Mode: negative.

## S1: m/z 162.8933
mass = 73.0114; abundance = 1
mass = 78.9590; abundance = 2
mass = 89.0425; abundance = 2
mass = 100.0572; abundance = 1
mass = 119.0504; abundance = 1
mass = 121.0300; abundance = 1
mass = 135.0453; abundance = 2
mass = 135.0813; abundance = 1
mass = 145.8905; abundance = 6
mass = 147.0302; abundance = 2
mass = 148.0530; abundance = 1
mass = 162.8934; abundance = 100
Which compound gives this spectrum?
No confident match or formula. Eluted at 716 s. Collision energy 40.

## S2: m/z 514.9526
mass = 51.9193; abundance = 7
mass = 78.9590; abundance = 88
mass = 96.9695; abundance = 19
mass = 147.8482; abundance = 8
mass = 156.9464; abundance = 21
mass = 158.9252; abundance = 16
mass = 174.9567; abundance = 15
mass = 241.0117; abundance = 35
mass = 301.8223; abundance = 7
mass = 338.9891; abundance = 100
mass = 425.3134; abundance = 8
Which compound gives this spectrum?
Likely inorganic or metal-containing ion. Confidence 0.80. Eluted at 720 s. Collision energy 40.

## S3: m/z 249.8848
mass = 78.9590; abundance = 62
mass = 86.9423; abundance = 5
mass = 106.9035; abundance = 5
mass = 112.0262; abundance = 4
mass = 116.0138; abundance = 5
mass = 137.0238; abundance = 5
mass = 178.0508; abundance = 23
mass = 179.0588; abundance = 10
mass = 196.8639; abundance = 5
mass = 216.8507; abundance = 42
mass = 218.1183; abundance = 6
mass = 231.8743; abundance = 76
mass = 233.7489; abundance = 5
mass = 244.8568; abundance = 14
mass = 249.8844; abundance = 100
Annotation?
Likely inorganic or metal-containing ion. Confidence 0.80. Eluted at 723 s. Collision energy 40.

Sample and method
Instrument: Thermo Q Exactive HF-X Orbitrap
Preparation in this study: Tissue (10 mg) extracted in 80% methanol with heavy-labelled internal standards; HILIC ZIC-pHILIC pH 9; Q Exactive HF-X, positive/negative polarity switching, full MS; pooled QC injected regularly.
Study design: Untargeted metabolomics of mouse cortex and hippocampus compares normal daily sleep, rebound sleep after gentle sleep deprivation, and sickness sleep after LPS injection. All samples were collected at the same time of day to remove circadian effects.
Run details: method: data-dependent MS/MS, negative mode; run type: pooled QC; material: Brain; chromatography: HILIC; SeQuant ZIC- pHILIC (150 x 2.1mm,5um)
Study: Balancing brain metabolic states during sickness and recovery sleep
